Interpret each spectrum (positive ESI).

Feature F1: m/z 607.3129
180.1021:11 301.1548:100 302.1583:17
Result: Best ion formula, uncertain: C33H43N4O7+. Confidence 0.81. Eluted at 4.0 min.

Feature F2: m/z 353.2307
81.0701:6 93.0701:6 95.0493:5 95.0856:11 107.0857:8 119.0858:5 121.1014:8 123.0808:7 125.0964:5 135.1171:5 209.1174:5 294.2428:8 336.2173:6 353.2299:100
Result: Best ion formula, uncertain: C18H34NaO5+. This scan alone may not settle the call. Confidence 0.78. Eluted at 4.0 min.

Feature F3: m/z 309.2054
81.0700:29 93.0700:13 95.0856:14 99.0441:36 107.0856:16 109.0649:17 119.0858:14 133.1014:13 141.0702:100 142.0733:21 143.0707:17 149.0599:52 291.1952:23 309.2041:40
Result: Best ion formula, uncertain: C18H29O4+. This scan alone may not settle the call. Confidence 0.88. Eluted at 4.1 min.

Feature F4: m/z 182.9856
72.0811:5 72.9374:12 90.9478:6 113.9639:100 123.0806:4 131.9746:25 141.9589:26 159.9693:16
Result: Likely inorganic or metal-containing ion. Confidence 0.80. Eluted at 4.1 min.

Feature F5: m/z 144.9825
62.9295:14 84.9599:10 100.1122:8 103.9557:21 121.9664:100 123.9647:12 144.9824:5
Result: Likely inorganic or metal-containing ion. Confidence 0.80. Eluted at 4.1 min.

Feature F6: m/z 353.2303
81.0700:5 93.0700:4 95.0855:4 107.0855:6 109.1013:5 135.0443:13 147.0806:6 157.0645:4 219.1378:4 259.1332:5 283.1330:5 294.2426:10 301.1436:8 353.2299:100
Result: Likely formula C18H34O5 ([M+Na]+, ion C18H34NaO5+). Another ion of the same compound would help confirm this. Confidence 0.88. Eluted at 4.2 min.

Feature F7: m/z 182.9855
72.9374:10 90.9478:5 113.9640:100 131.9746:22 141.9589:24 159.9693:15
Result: Likely inorganic or metal-containing ion. Confidence 0.80. Eluted at 4.4 min.

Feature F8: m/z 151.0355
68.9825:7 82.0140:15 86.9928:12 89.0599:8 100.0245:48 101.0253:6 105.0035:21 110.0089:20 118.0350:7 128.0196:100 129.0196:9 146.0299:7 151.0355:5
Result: Likely magnesium adduct ion: MgC5H7N2O2+. Confidence 0.79. Eluted at 4.4 min.

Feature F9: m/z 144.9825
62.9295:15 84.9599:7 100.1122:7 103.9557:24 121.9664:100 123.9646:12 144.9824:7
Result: Likely inorganic or metal-containing ion. Confidence 0.80. Eluted at 4.4 min.

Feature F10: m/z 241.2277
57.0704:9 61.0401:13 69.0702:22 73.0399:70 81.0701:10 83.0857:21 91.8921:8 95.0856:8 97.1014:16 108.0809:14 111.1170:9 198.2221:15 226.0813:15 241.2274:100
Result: Likely formula C14H28N2O ([M+H]+, ion C14H29N2O+). Confidence 0.85. Eluted at 4.4 min.
Structure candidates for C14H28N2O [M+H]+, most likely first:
5,5-dipentyl-1,3-diazinan-2-one, CCCCCC1(CCCCC)CNC(=O)NC1 0.08
4-undecylimidazolidin-2-one, CCCCCCCCCCCC1CNC(=O)N1 0.08
not listed 0.84

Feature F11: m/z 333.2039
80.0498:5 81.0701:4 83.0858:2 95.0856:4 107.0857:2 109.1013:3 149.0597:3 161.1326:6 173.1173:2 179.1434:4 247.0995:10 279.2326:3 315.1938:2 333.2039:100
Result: Best ion formula, uncertain: C18H30NaO4+. This scan alone may not settle the call. Confidence 0.67. Eluted at 4.4 min.

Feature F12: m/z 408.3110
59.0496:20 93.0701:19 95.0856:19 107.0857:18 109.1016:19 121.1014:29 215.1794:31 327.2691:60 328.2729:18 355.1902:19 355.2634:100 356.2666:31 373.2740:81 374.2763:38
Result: Likely 12-Ketolithocholic acid, CC(CCC(=O)O)C1CCC2C3CCC4CC(O)CCC4(C)C3CC(=O)C12C or a close isomer (C24H38O4, [M+NH4]+). Confidence 0.74. Eluted at 4.4 min.
Structure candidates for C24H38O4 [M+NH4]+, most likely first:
12-Ketolithocholic acid, CC(CCC(=O)O)C1CCC2C3CCC4CC(O)CCC4(C)C3CC(=O)C12C 0.09
3a,7k-chenodeoxy-cholic-acid, CC(CCC(=O)O)C1CCC2C3C(=O)CC4CC(O)CCC4(C)C3CCC12C 0.04
not listed 0.87

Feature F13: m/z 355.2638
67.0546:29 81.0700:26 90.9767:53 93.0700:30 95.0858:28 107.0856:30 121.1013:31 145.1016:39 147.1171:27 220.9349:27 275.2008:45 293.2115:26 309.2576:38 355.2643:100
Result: Best ion formula, uncertain: C24H35O2+. Possibly formed in the source. Confidence 0.89. Eluted at 4.5 min.

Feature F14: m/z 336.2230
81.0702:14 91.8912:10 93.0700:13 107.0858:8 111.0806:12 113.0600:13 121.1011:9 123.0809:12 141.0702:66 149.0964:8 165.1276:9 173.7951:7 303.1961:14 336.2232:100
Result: Best ion formula, uncertain: C18H32NaO4+. The selected precursor is its M+1 isotope peak. Confidence 0.63. Eluted at 4.6 min.

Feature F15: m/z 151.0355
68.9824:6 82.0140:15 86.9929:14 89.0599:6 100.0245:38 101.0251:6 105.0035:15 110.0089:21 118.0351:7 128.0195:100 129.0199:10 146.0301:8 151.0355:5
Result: Likely magnesium adduct ion: MgC5H7N2O2+. Confidence 0.79. Eluted at 4.6 min.

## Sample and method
Source: Homo sapiens
Mass spectrometer: Q Exactive
Study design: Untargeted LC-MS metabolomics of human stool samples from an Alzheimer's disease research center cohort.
Material: stool
Study: U19 Stanford ADRC Samples
Keywords: metabolomics, stool samples
